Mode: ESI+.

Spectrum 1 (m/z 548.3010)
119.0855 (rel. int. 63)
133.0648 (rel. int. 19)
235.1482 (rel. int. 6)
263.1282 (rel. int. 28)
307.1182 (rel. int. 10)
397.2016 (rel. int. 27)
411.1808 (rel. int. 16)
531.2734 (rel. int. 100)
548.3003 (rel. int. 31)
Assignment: Mass differences fit NH3 to 531.2734. C33H42NO6+; most likely C33H38O6 as [M+NH4]+. No structure assigned. Confidence 0.90. Retention time: 127 s.

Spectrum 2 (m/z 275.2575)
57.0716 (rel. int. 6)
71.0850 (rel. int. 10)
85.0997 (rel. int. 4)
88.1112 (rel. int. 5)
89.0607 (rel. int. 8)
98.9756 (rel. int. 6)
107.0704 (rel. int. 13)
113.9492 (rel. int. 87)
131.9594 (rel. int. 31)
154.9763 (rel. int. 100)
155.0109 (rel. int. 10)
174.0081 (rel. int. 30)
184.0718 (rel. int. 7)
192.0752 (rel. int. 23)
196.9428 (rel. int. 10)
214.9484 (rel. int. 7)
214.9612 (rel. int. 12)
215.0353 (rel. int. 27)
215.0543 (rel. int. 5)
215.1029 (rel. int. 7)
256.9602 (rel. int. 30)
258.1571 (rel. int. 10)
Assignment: Low-mass fragments fit 107.0704 C4H11O3+, 89.0607 C4H9O2+, 71.0850 C5H11+. Formula: undetermined. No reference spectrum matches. Retention time: 118 s.

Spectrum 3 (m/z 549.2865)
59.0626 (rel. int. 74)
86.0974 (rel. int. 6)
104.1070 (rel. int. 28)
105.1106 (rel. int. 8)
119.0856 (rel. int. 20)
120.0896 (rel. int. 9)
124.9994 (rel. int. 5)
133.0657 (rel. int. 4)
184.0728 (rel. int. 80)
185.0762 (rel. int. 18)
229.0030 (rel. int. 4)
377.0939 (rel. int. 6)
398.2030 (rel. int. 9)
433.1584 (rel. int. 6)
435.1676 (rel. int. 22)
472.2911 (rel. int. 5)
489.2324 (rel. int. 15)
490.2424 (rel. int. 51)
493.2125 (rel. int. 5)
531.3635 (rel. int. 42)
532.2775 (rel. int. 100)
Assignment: Low-mass fragments fit 119.0856 C9H11+, 104.1070 C5H14NO+, 86.0974 C5H12N+. Formula: undetermined. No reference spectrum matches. Retention time: 116 s.

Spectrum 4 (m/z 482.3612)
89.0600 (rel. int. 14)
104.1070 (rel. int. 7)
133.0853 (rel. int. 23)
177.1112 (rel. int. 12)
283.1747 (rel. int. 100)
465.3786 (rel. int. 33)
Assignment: Best ion formula, uncertain: C24H53NO6P+. Retention time: 116 s.

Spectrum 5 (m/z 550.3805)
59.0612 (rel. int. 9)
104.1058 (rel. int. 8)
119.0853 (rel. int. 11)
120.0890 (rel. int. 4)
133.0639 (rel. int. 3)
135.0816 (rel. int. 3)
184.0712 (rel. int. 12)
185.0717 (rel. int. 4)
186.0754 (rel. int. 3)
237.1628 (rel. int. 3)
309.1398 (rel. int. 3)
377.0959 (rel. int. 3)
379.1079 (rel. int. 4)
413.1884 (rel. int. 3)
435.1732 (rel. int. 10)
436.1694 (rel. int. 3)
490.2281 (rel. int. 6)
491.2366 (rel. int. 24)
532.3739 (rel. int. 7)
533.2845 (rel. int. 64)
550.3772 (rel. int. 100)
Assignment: Best ion formula, uncertain: C28H55NO7P+. What was isolated is the M+2 isotope of that ion. Retention time: 118 s.

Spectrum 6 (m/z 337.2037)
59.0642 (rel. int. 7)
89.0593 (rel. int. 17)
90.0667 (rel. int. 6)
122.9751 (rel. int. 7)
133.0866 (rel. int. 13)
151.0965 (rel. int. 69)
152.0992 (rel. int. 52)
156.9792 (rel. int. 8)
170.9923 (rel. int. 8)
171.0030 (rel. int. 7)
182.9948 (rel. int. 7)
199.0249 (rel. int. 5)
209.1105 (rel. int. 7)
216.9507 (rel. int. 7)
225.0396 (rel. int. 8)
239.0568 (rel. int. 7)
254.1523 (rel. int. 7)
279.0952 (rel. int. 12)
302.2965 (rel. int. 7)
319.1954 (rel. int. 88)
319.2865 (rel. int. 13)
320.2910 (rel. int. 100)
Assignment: Low-mass fragments fit 133.0866 C6H13O3+, 89.0593 C4H9O2+. Formula: undetermined. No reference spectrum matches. Retention time: 110 s.

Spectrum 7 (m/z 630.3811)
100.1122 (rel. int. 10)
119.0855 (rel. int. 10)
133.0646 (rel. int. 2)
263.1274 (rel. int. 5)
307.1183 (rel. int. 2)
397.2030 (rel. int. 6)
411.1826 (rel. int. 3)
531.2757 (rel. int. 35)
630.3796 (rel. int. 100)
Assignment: Low-mass fragments fit 119.0855 C9H11+, 100.1122 C6H14N+. Formula candidates: C39H52NO6+ (score 0.21, explains 93%). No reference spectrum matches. Retention time: 122 s.

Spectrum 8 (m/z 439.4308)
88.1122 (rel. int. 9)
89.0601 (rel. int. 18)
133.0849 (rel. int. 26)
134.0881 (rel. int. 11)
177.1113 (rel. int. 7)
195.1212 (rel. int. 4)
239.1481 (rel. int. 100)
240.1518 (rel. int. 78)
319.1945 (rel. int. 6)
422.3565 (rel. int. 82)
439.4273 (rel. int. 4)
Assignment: Low-mass fragments fit 89.0601 C4H9O2+, 88.1122 C5H14N+. Formula: undetermined. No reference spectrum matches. Retention time: 121 s.

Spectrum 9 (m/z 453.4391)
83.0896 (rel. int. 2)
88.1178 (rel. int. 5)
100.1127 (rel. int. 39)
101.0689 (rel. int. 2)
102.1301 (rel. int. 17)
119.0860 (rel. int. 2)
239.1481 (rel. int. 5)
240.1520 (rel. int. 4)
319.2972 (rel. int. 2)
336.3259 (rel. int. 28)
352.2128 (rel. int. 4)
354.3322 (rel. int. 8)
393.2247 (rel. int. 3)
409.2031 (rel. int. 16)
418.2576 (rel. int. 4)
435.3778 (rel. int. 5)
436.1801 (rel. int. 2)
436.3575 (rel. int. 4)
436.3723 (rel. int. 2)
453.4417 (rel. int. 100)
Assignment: Low-mass fragments fit 119.0860 C9H11+, 100.1127 C6H14N+. Formula: undetermined. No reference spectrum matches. Retention time: 118 s.

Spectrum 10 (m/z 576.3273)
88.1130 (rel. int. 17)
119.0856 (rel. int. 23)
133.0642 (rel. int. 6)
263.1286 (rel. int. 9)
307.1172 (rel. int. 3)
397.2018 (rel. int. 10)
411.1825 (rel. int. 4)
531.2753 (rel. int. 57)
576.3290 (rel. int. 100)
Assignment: Low-mass fragments fit 119.0856 C9H11+, 88.1130 C5H14N+. Formula: undetermined. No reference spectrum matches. Retention time: 129 s.

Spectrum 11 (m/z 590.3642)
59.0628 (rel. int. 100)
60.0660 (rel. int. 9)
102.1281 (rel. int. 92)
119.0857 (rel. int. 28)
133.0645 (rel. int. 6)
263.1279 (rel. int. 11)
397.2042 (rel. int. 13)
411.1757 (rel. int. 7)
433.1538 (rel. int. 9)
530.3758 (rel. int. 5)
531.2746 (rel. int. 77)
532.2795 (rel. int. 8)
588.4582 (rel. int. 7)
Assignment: Low-mass fragments fit 119.0857 C9H11+, 102.1281 C6H16N+. Formula: undetermined. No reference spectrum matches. Retention time: 127 s.

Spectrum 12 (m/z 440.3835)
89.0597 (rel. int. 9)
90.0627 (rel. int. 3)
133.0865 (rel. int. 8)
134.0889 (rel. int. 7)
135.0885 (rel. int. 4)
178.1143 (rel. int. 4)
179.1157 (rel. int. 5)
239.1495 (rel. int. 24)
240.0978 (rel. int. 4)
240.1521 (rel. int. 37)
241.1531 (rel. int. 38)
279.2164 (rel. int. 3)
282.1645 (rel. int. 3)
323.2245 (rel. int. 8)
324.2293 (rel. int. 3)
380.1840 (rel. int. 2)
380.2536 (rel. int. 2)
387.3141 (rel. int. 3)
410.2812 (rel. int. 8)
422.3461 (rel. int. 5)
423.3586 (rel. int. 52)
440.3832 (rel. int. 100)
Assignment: Low-mass fragments fit 133.0865 C6H13O3+, 89.0597 C4H9O2+. Formula: undetermined. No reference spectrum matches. Retention time: 128 s.

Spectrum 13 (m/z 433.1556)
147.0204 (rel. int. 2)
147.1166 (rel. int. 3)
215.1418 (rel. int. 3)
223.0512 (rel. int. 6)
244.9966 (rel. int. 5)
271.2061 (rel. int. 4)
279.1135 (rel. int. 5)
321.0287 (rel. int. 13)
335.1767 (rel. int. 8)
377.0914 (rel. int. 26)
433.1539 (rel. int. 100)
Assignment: Mass differences fit C4H8 to 377.0914, H3PO4 to 335.1767. Low-mass fragments fit 147.1166 C11H15+. Formula candidates: C24H27NaO4P+ (score 0.09, explains 92%). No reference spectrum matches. Retention time: 123 s.

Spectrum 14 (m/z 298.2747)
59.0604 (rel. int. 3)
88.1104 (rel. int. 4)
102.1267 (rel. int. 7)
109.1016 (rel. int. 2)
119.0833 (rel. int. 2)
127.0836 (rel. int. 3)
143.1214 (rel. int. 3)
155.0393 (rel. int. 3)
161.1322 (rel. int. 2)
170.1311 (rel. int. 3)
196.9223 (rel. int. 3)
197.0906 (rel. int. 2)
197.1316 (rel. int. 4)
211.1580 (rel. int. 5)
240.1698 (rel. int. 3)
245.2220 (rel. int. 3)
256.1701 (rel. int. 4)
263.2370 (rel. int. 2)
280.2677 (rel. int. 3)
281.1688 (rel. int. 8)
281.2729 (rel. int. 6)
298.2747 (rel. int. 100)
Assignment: Mass differences fit H2O + NH3 to 263.2370. The ion is C18H36NO2+. Retention time: 115 s.

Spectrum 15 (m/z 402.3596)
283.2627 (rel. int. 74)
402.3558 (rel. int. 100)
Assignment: Best ion formula, uncertain: C23H48NO4+. Confidence 0.51. Retention time: 110 s.

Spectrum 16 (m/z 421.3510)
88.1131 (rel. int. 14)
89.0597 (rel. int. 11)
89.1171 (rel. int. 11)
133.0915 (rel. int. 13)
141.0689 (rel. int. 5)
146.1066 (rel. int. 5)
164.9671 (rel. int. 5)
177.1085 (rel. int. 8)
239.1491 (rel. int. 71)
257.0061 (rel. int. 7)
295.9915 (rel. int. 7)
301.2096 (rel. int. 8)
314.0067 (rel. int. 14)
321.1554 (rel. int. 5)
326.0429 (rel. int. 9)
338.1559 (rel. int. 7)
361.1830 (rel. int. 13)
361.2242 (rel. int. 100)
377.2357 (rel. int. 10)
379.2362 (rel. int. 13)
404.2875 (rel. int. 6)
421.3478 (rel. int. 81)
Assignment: Low-mass fragments fit 89.0597 C4H9O2+, 88.1131 C5H14N+. Formula: undetermined. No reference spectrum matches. Retention time: 128 s.

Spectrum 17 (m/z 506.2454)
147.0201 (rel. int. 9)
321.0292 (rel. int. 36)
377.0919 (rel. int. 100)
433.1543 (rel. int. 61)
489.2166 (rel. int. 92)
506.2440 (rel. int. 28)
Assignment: Mass differences fit NH3 to 489.2166. C23H42NO7P2+; most likely C23H38O7P2 as [M+NH4]+. No structure assigned. Confidence 0.81. Retention time: 123 s.
Chance of each structure for C23H38O7P2 [M+NH4]+: CC(C)(C)c1cc(C(C)(C)C)c(OP2OCC3(CO2)COP(=O)(O)OC3)c(C(C)(C)C)c1 (in silico): 18%; other: 82%

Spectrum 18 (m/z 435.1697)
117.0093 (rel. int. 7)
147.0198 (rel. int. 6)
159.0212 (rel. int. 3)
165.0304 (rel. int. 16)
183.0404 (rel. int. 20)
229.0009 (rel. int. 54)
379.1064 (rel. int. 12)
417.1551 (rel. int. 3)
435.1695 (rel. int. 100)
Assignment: Mass differences fit C4H8 to 379.1064. C19H33O7P2+; most likely C19H32O7P2 as [M+H]+. No structure assigned. Retention time: 115 s.

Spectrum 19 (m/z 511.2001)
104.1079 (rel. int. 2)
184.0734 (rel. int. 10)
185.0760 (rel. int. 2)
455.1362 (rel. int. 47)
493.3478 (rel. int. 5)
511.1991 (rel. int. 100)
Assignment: Mass differences fit C4H8 to 455.1362. C23H38NaO7P2+; most likely C23H38O7P2 as [M+Na]+. No structure assigned. This ion alone may not settle the call. Confidence 0.75. Retention time: 126 s.

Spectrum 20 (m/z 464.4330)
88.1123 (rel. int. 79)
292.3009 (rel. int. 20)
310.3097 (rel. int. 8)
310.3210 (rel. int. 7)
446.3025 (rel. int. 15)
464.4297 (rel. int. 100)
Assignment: Low-mass fragments fit 88.1123 C5H14N+. Formula: undetermined. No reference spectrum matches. Retention time: 129 s.

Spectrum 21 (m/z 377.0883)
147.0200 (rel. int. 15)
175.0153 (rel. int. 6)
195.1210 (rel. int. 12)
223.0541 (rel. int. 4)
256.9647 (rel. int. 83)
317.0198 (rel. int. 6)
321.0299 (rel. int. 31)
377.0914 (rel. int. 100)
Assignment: Reads as iron adduct ion (FeC17H23NO5+). Confidence 0.82. Retention time: 125 s.

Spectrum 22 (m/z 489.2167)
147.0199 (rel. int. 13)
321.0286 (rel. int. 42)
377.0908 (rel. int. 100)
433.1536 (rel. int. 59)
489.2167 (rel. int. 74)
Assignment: Mass differences fit C4H8 to 433.1536. Best ion formula, uncertain: C23H39O7P2+. This ion alone may not settle the call. Confidence 0.77. Retention time: 126 s.

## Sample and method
Source: Rattus norvegicus
Study design: Plasma metabolomics of rats selected for high or low response to training (HRT, LRT) or high or low intrinsic running capacity (HCR, LCR). Aged rats were trained or left untrained, and young, mature and old animals were compared.
Treatment: untrained control
Time: 106 week of age
Sex: Female
Material: plasma
Strain: low responder to training (LRT)
Method: RP LC-QTOF
Project: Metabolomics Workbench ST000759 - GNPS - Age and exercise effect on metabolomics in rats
